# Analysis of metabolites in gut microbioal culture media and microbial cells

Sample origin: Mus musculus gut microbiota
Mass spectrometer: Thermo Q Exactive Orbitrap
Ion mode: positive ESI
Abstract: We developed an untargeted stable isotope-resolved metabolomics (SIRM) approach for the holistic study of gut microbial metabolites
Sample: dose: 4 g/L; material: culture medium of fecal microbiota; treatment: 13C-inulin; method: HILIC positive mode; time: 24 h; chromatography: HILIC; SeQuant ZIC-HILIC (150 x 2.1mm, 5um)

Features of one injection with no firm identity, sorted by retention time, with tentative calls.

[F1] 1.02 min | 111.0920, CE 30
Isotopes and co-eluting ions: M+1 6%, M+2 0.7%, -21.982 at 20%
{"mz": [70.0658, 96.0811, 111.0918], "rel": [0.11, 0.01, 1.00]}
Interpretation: Ion formula C6H11N2+; adduct and structure open.

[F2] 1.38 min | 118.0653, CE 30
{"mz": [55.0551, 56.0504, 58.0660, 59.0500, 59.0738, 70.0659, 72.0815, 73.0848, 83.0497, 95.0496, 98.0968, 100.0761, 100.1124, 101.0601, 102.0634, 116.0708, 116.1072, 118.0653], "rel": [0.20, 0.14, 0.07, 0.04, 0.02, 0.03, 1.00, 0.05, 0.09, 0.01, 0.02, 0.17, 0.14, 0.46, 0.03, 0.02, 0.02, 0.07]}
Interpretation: Ion formula probably C8H8N+. This spectrum alone may not be enough to confirm it. Some main peaks are unassigned, so the spectrum may be mixed. The spectrum may be mixed.

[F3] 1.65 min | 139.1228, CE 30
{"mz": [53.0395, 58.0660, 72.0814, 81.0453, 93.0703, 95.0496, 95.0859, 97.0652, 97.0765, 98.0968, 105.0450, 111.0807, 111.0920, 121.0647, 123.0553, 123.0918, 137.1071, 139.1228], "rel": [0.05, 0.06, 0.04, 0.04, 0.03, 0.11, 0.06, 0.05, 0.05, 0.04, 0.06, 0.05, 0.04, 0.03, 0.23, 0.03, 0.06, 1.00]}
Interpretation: Assigned ions: 95.0859 C7H11+, 58.0660 C3H8N+, 53.0395 C4H5+. Ion formula probably C8H15N2+. The spectrum may be mixed.

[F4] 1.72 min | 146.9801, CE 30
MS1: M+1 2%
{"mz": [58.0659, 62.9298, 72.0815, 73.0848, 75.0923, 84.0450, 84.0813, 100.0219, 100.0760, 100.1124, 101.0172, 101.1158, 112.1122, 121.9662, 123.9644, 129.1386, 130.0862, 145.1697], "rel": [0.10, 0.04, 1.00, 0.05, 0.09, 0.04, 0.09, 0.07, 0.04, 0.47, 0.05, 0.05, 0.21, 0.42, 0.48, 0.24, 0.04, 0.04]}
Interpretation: No annotation.

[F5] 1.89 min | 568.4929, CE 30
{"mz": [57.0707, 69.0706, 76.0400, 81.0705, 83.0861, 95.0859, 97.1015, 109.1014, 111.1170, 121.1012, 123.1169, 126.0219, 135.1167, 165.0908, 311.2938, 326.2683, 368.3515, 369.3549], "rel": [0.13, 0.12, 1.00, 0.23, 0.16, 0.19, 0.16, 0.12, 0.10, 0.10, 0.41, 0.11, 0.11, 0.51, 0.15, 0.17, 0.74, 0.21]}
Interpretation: Peaks explained: 368.3515 C23H46NO2+, 165.0908 C10H13O2+, 123.1169 C9H15+, 95.0859 C7H11+, 81.0705 C6H9+, 76.0400 C2H6NO2+. Likely formula C34H65NO5 ([M+H]+, ion C34H66NO5+). The spectrum may be mixed.
Possible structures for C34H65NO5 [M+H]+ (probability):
CC(C)CCCCCCCCCCCC(=O)OC(CCCCCCCCCCCC(C)C)CC(=O)NCC(=O)O 0.11
other 0.89

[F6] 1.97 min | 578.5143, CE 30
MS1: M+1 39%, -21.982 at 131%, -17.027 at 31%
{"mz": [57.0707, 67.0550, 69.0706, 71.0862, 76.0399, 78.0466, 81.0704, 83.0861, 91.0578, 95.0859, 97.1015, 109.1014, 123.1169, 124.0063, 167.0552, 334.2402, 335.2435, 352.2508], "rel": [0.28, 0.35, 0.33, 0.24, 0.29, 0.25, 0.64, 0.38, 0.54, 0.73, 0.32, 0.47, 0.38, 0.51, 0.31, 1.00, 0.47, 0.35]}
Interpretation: Small ions: 109.1014 C8H13+, 95.0859 C7H11+, 81.0704 C6H9+.

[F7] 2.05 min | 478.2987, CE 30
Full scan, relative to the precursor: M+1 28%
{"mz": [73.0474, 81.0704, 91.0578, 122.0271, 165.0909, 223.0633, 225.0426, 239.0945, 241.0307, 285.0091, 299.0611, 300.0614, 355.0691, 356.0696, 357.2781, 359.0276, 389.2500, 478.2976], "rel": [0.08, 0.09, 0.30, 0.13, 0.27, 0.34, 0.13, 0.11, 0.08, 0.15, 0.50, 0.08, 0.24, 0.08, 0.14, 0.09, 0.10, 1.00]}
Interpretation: Small ions: 81.0704 C6H9+.

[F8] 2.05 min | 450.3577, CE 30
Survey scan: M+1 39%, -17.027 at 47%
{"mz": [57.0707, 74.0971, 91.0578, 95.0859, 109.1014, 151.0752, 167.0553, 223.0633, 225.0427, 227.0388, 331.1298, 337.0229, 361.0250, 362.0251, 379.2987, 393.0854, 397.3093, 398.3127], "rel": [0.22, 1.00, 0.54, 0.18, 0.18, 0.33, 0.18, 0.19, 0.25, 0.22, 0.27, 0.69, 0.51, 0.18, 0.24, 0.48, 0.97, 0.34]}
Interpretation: Peaks explained: 397.3093 C27H41O2+, 379.2987 C27H39O+, 151.0752 C9H11O2+, 109.1014 C8H13+, 95.0859 C7H11+, 57.0707 C4H9+. Ion formula probably C27H48NO4+.

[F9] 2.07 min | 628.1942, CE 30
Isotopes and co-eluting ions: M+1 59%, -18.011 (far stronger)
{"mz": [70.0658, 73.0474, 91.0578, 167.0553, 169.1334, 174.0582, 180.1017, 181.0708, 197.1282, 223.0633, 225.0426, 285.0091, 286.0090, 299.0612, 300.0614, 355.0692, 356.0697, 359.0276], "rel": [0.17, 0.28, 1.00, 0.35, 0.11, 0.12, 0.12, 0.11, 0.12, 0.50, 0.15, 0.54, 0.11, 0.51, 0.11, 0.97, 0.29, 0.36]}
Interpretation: Likely siloxane background ion.

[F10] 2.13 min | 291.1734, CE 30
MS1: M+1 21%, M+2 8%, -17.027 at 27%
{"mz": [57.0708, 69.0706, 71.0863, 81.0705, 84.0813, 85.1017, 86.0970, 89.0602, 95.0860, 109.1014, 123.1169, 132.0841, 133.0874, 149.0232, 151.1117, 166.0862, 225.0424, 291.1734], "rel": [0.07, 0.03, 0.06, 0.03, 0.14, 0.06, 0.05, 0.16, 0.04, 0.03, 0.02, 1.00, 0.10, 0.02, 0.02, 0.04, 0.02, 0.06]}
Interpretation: Ion formula probably C13H27N2O3S+.
Possible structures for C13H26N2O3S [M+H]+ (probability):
CCCCSCC(N)C(=O)NC(CC(C)C)C(=O)O 0.14
other 0.86

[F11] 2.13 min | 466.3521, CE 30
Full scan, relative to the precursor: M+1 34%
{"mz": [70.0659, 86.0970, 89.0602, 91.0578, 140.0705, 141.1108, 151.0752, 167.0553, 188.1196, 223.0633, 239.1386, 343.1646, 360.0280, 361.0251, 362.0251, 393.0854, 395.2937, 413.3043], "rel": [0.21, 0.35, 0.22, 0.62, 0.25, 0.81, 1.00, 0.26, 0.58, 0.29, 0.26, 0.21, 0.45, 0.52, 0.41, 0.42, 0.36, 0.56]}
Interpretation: Ion formula probably C27H48NO5+. Some main peaks are unassigned, so the spectrum may be mixed.

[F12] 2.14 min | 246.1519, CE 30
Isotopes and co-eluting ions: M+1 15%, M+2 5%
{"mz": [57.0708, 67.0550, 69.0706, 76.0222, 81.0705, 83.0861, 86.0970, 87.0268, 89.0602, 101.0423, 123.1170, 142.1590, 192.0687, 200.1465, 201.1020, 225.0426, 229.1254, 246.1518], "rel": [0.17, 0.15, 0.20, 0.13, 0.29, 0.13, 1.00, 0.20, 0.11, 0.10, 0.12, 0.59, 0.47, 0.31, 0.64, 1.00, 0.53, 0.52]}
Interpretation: Losses from the precursor: NH3 to 229.1254, CH2O2 to 200.1465. Main product ions: 229.1254 C12H21O2S+, 142.1590 C9H20N+, 86.0970 C5H12N+. Ion formula probably C12H24NO2S+.

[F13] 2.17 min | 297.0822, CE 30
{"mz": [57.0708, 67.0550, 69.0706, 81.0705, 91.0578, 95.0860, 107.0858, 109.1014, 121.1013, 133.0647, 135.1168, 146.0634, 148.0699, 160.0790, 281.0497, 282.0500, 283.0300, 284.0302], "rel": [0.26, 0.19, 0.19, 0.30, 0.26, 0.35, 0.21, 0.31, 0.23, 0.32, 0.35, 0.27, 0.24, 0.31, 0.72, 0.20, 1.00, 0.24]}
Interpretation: Likely metal adduct ion.

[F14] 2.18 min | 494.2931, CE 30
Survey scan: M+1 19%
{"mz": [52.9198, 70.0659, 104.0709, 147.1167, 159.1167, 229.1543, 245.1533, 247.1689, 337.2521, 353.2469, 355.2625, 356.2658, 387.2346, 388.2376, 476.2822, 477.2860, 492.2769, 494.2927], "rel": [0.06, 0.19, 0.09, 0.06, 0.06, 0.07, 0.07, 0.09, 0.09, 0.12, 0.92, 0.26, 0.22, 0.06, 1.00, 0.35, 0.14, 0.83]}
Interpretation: Losses from the precursor: H2O to 476.2822. Small ions: 159.1167 C12H15+, 104.0709 C4H10NO2+, 70.0659 C4H8N+. Commonly read as 70.0659 (proline immonium), though other structures fit.

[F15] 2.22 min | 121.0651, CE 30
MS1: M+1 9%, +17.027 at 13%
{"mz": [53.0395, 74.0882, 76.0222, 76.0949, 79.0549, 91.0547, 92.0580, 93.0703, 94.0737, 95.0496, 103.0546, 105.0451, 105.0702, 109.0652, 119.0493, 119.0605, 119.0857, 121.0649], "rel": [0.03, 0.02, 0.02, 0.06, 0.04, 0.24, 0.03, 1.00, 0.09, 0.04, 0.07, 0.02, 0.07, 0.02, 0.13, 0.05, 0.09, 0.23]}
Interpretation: Losses from the precursor: CO to 93.0703, CH2O to 91.0547. Ion formula C8H9O+; adduct and structure open. This scan alone may not settle the call.

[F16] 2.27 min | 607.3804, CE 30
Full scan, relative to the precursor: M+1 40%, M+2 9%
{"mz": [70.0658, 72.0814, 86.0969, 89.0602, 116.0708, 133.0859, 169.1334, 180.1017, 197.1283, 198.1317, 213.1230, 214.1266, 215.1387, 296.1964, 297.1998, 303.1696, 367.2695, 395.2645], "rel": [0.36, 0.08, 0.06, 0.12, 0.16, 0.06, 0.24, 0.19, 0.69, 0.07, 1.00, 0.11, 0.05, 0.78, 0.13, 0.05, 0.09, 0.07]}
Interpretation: Fragments: 296.1964 C15H26N3O3+, 213.1230 C10H17N2O3+. [M+H]+ of C30H50N6O7; a weak lead is CC(C)C(NC(=O)C1CCCN1)C(=O)NC(C(=O)NC(C(=O)N1CCCC1C(=O)N1CCCC1C(=O)O)C(C)C)C(C)C or something close to it.
Possible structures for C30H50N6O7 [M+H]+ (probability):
CC(C)C(NC(=O)C1CCCN1)C(=O)NC(C(=O)NC(C(=O)N1CCCC1C(=O)N1CCCC1C(=O)O)C(C)C)C(C)C 0.62
CC(C)C(N)C(=O)N1CCCC1C(=O)NC(C(=O)NC(C(=O)N1CCCC1C(=O)N1CCCC1C(=O)O)C(C)C)C(C)C (in silico) 0.04
other 0.34

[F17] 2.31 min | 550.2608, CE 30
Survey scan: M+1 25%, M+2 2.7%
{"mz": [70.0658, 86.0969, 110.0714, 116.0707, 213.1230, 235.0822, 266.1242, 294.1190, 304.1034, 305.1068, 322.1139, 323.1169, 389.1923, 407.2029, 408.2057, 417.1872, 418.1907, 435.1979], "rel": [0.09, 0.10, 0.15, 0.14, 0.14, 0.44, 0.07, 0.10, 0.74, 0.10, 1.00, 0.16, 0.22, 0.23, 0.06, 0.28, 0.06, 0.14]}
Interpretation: Small ions: 116.0707 C5H10NO2+, 110.0714 C5H8N3+, 86.0969 C5H12N+.

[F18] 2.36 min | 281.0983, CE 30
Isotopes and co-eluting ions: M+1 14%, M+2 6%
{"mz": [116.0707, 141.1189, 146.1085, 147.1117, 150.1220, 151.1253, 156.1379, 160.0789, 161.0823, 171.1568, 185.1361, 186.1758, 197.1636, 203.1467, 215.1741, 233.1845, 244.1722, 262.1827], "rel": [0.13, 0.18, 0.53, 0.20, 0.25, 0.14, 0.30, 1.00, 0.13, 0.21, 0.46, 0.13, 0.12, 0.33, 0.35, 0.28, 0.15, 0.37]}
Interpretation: Small ions: 116.0707 C5H10NO2+.

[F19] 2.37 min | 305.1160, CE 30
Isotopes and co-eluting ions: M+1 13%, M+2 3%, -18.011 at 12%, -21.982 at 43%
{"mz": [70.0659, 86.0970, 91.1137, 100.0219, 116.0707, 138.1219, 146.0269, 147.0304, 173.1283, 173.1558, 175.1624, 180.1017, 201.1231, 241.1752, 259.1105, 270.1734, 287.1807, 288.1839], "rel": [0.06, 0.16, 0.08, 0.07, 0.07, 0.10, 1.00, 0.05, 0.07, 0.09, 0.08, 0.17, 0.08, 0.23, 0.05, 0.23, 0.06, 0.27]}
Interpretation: Small ions: 116.0707 C5H10NO2+, 86.0970 C5H12N+, 70.0659 C4H8N+. Commonly read as 86.0970 (leucine or isoleucine immonium), though other structures fit.

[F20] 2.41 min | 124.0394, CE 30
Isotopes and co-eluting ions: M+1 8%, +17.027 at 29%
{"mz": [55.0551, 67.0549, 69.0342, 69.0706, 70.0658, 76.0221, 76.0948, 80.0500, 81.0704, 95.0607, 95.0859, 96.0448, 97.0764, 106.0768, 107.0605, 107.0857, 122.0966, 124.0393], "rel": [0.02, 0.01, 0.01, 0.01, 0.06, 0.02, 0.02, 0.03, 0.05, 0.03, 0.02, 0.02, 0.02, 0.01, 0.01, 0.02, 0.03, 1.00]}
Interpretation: Losses from the precursor: CO to 96.0448, CO2 to 80.0500. Ion formula probably C6H6NO2+.

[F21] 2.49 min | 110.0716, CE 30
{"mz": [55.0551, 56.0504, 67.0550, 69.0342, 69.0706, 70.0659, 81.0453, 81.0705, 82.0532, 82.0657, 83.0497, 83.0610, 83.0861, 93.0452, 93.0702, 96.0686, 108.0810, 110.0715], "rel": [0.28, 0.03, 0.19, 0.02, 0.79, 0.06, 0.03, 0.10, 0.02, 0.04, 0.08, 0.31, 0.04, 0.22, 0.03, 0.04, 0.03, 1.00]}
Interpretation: Losses from the precursor: NH3 to 93.0452, HCN to 83.0610. Fragment formulas: 83.0610 C4H7N2+, 55.0551 C4H7+. Likely formula C5H7N3 ([M+H]+, ion C5H8N3+).

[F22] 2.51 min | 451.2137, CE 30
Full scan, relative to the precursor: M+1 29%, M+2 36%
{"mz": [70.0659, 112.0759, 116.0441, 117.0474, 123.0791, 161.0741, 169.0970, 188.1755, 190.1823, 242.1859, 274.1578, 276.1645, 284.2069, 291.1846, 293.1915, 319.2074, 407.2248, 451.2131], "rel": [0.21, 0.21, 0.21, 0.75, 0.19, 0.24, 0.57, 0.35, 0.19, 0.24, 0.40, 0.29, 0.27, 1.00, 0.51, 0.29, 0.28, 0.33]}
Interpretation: Losses from the precursor: CO2 to 407.2248. Small ions: 112.0759 C6H10NO+, 70.0659 C4H8N+. Commonly read as 70.0659 (proline immonium), though other structures fit.

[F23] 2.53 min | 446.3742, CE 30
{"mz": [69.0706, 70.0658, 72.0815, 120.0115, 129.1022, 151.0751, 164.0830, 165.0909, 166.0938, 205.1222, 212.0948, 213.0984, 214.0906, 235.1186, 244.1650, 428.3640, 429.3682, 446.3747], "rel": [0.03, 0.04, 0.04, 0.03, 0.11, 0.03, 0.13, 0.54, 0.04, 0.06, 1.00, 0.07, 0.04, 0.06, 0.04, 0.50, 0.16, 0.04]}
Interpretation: Losses from the precursor: H2O to 428.3640. Ranked ion formulas (unconfirmed): C27H48N3O2+ 0.89. Top candidate: [M+H]+ of C27H47N3O2. The spectrum may be mixed.

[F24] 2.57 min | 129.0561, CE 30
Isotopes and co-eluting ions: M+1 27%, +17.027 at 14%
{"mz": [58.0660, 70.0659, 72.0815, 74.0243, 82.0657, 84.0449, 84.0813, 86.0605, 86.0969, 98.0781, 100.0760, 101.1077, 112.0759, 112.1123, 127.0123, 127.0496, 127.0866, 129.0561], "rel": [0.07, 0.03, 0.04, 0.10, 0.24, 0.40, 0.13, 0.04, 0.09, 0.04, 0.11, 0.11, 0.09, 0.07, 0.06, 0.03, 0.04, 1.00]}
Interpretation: Unassigned.

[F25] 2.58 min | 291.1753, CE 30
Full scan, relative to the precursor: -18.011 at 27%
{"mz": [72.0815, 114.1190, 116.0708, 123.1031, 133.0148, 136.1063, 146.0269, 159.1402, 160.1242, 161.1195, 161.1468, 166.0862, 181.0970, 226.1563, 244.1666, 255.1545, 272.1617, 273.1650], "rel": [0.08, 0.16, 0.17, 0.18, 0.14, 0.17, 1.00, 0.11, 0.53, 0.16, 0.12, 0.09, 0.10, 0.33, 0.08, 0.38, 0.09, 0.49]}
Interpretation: Losses from the precursor: H2O to 273.1650, 2 H2O to 255.1545. Small ions: 116.0708 C5H10NO2+, 72.0815 C4H10N+.
